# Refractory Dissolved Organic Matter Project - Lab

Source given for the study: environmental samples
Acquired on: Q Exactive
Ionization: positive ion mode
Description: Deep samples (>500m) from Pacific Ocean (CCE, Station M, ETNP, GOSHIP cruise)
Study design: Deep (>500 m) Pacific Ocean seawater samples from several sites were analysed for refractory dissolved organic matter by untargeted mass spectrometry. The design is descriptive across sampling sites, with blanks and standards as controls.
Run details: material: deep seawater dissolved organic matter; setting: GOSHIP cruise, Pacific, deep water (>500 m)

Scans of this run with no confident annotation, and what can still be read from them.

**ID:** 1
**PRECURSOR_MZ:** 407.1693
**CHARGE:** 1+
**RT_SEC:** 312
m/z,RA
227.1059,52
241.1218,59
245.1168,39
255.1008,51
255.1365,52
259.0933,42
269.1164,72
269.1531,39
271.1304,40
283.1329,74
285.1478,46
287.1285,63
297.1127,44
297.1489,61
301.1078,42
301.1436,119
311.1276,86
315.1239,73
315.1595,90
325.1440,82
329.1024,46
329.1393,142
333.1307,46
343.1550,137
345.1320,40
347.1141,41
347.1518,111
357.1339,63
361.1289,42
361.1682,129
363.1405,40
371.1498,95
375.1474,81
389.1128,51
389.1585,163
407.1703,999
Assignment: Ion C21H27O8+, likely [M+H]+ of C21H26O8; structure open.

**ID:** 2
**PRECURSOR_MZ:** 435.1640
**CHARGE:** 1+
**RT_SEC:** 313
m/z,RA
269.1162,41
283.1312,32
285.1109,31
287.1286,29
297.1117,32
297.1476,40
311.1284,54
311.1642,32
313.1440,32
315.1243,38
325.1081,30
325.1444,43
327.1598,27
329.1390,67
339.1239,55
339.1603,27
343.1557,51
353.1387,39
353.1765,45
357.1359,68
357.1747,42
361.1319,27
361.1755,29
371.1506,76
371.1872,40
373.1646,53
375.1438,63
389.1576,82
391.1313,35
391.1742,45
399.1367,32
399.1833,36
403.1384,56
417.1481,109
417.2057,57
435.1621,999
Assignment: Ion formula probably C22H27O9+. This scan alone may not settle the call.

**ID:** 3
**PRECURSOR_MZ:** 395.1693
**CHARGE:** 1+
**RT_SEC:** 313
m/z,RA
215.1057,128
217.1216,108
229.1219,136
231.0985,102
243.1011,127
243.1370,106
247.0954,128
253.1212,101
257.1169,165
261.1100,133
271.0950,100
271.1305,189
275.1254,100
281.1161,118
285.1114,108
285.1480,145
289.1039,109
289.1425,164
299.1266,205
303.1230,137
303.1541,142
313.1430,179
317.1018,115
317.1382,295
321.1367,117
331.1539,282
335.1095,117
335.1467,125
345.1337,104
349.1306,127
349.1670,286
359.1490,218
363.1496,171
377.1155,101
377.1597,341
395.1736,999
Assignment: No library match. No confident formula. Losses from the precursor: C2H4O2 to 335.1467, CH2O2 + H2O to 331.1539, C6H12O6 to 215.1057.

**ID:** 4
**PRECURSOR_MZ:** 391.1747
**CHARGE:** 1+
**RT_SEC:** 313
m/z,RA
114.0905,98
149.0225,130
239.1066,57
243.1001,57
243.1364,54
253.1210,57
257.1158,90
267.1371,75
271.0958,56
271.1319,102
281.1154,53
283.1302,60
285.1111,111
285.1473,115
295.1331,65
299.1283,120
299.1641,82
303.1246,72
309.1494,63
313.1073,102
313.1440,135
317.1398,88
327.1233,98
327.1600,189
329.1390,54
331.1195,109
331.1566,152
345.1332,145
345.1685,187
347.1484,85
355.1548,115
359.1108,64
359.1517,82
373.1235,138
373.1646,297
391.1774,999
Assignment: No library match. No confident formula. Losses from the precursor: CH2O2 to 345.1685, C2H6O to 345.1332. Small ions: 114.0905 C6H12NO+.

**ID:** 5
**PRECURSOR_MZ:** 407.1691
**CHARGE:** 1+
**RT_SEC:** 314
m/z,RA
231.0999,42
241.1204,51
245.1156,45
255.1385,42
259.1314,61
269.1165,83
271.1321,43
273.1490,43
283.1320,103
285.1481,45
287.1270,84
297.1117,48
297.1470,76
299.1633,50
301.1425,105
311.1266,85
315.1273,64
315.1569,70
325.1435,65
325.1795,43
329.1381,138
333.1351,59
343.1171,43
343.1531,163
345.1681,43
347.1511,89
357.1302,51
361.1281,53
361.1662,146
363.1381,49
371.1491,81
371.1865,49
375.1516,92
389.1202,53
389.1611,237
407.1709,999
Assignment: Ion C21H27O8+, likely [M+H]+ of C21H26O8; structure open. (p = 0.78).
Assigned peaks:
- 231.0999 C14H15O3+
- 241.1204 C16H17O2+
- 245.1156 C15H17O3+
- 259.1314 C16H19O3+
- 269.1165 C17H17O3+
- 271.1321 C17H19O3+
- 283.1320 C18H19O3+
- 285.1481 C18H21O3+
- 287.1270 C17H19O4+
- 297.1117 C18H17O4+
- 297.1470 C19H21O3+
- 299.1633 C19H23O3+
- 301.1425 C18H21O4+
- 311.1266 C19H19O4+ (loss of C2H8O4)
- 315.1569 C19H23O4+ (loss of C2H4O4)
- 329.1381 C19H21O5+ (loss of C2H6O3)
- 343.1171 C19H19O6+ (loss of C2H8O2)
- 343.1531 C20H23O5+ (loss of CH2O2 + H2O)
- 345.1681 C20H25O5+ (loss of CH2O3)
- 361.1281 C19H21O7+ (loss of C2H6O)
- 407.1709 C21H27O8+ precursor

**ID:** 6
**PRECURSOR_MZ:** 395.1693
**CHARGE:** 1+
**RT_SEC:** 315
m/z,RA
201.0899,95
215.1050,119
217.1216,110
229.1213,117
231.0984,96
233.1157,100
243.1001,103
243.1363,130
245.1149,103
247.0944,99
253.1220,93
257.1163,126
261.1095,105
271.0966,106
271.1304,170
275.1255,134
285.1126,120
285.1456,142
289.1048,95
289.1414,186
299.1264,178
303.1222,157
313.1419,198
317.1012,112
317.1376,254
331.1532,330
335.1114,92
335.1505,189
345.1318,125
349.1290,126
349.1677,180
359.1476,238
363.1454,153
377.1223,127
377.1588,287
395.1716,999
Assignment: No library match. Ranked ion formulas (unconfirmed): C21H23N4O4+, score 0.12. Losses from the precursor: H2O to 377.1588, 2 H2O to 359.1476, CH2O2 + H2O to 331.1532, C6H12O6 to 215.1050.

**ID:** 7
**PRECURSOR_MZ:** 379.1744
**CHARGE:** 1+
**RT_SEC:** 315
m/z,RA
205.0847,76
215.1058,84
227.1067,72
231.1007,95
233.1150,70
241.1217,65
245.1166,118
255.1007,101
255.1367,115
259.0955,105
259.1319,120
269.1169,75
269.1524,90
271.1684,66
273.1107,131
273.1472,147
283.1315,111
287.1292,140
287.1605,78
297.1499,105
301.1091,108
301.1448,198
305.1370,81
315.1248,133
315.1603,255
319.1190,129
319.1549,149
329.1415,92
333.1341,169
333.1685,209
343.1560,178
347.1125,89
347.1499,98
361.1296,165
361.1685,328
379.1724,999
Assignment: Ion formula probably C20H27O7+. This scan alone may not settle the call.

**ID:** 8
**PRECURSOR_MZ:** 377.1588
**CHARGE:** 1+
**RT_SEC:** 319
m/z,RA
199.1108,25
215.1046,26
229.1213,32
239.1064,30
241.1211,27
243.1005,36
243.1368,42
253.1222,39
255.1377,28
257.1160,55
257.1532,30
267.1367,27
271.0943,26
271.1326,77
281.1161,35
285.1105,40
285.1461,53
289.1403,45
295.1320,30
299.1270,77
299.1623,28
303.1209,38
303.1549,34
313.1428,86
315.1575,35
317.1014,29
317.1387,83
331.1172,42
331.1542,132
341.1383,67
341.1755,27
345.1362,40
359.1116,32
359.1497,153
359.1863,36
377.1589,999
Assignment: Ion C20H25O7+, likely [M+H]+ of C20H24O7; structure open. (p = 0.80).
Assigned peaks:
- 199.1108 C14H15O+
- 229.1213 C15H17O2+
- 239.1064 C16H15O2+
- 241.1211 C16H17O2+
- 243.1005 C15H15O3+
- 243.1368 C16H19O2+
- 253.1222 C17H17O2+
- 255.1377 C17H19O2+
- 257.1160 C16H17O3+
- 257.1532 C17H21O2+
- 267.1367 C18H19O2+
- 271.1326 C17H19O3+
- 281.1161 C18H17O3+ (loss of C2H8O4)
- 285.1105 C17H17O4+ (loss of C3H8O3)
- 295.1320 C19H19O3+ (loss of CH6O4)
- 299.1270 C18H19O4+ (loss of C2H6O3)
- 299.1623 C19H23O3+ (loss of CH2O4)
- 303.1209 C17H19O5+ (loss of C3H6O2)
- 313.1428 C19H21O4+ (loss of CH2O2 + H2O)
- 315.1575 C19H23O4+ (loss of CH2O3)
- 317.1014 C17H17O6+ (loss of C3H8O)
- 331.1172 C18H19O6+ (loss of C2H6O)
- 341.1383 C20H21O5+ (loss of 2 H2O)
- 377.1589 C20H25O7+ precursor

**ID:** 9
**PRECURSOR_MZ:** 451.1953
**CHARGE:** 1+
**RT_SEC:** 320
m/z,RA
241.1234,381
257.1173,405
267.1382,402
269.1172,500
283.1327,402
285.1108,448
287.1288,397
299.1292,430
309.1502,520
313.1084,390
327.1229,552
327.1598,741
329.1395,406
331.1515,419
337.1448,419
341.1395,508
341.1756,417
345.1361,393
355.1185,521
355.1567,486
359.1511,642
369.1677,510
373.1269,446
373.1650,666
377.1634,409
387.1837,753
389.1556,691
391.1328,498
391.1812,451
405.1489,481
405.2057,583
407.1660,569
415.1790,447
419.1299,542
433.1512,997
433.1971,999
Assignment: Ion formula probably C23H31O9+. This scan alone may not settle the call.

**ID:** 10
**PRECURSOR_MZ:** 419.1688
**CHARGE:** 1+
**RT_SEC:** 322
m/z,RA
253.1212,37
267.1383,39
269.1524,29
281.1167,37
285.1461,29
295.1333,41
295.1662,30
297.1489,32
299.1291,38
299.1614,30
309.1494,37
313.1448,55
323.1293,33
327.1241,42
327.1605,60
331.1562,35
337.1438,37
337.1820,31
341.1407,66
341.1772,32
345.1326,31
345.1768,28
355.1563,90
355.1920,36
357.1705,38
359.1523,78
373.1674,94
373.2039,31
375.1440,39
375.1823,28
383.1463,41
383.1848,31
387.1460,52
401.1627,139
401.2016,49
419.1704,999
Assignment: Ion formula probably C22H27O8+.

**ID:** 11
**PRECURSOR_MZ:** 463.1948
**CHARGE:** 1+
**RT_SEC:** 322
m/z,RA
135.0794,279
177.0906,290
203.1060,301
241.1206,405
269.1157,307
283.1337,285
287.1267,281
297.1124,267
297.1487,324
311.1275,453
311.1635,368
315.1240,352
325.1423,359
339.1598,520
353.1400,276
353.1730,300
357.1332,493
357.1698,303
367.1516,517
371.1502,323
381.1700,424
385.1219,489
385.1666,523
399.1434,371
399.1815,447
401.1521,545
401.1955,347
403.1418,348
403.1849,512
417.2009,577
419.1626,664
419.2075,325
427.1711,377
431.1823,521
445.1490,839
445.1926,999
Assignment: Ion formula probably C24H31O9+.

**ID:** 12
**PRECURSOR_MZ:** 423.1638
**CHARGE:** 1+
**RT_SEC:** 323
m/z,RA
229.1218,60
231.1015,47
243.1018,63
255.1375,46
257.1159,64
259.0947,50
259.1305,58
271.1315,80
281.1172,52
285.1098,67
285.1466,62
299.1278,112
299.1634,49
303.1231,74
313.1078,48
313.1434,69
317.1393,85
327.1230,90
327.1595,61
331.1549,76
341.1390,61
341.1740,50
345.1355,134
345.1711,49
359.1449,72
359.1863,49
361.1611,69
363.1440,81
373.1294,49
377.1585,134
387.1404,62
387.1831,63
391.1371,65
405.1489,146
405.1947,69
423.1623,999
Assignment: Ion C21H27O9+, likely [M+H]+ of C21H26O9; structure open.

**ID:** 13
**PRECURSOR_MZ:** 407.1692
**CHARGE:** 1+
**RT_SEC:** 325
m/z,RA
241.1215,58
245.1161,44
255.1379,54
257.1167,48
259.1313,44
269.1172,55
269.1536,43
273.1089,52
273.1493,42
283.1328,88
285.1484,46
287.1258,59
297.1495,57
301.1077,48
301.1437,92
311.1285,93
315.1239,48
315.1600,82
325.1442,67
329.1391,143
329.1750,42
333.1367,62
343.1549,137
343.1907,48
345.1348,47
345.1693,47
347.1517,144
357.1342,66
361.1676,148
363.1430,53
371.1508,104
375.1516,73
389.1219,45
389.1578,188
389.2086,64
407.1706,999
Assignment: Ion C21H27O8+, likely [M+H]+ of C21H26O8; structure open.

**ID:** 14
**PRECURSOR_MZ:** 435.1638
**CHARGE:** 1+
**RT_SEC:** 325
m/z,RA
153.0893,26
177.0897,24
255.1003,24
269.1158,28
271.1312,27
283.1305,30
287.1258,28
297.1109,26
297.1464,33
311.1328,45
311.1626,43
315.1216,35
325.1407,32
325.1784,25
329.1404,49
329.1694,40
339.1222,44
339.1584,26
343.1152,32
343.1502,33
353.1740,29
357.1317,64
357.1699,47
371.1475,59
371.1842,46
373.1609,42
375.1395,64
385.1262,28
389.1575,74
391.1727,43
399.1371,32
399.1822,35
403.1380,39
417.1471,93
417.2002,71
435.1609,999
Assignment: Ion formula probably C22H27O9+. This scan alone may not settle the call. (p = 0.82).
Assigned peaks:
- 177.0897 C11H13O2+
- 255.1003 C16H15O3+
- 269.1158 C17H17O3+
- 271.1312 C17H19O3+
- 287.1258 C17H19O4+
- 297.1109 C18H17O4+
- 297.1464 C19H21O3+
- 311.1626 C20H23O3+
- 315.1216 C18H19O5+
- 339.1222 C20H19O5+ (loss of C2H8O4)
- 339.1584 C21H23O4+ (loss of CH4O5)
- 343.1152 C19H19O6+ (loss of C3H8O3)
- 357.1317 C20H21O6+ (loss of C2H6O3)
- 371.1475 C21H23O6+ (loss of CH2O2 + H2O)
- 385.1262 C21H21O7+ (loss of CH6O2)
- 389.1575 C21H25O7+ (loss of CH2O2)
- 391.1727 C21H27O7+ (loss of CO2)
- 403.1380 C21H23O8+ (loss of CH4O)
- 435.1609 C22H27O9+ precursor

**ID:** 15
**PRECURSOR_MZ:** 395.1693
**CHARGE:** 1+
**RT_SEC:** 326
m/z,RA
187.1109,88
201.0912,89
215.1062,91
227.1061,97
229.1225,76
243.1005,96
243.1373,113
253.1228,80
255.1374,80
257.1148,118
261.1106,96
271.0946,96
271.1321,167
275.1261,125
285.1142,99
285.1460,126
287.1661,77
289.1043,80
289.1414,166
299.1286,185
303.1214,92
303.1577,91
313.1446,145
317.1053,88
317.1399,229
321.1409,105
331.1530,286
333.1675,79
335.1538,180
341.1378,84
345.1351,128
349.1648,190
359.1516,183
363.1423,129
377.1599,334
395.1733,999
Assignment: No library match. Ranked ion formulas (unconfirmed): C21H23N4O4+, score 0.12. Losses from the precursor: CH4O to 363.1423, 3 H2O to 341.1378, CH2O2 + H2O to 331.1530, C6H12O6 to 215.1062.

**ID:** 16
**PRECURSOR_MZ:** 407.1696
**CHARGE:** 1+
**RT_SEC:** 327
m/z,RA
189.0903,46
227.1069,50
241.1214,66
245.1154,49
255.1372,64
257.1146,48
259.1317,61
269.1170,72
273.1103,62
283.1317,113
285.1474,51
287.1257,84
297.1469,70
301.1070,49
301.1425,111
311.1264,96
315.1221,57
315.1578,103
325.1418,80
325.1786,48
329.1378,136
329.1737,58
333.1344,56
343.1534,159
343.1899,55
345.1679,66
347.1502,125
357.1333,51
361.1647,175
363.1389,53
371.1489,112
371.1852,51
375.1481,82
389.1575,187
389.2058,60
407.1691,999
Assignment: Ion C21H27O8+, likely [M+H]+ of C21H26O8; structure open. (p = 0.82).
Assigned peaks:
- 189.0903 C12H13O2+
- 241.1214 C16H17O2+
- 245.1154 C15H17O3+
- 255.1372 C17H19O2+
- 259.1317 C16H19O3+
- 269.1170 C17H17O3+
- 273.1103 C16H17O4+
- 283.1317 C18H19O3+
- 285.1474 C18H21O3+
- 287.1257 C17H19O4+
- 297.1469 C19H21O3+
- 301.1070 C17H17O5+
- 301.1425 C18H21O4+
- 311.1264 C19H19O4+ (loss of C2H8O4)
- 315.1221 C18H19O5+ (loss of C3H8O3)
- 315.1578 C19H23O4+ (loss of C2H4O4)
- 325.1418 C20H21O4+ (loss of CH6O4)
- 329.1378 C19H21O5+ (loss of C2H6O3)
- 329.1737 C20H25O4+ (loss of CH2O4)
- 343.1534 C20H23O5+ (loss of CH2O2 + H2O)
- 345.1679 C20H25O5+ (loss of CH2O3)
- 389.1575 C21H25O7+ (loss of H2O)
- 407.1691 C21H27O8+ precursor
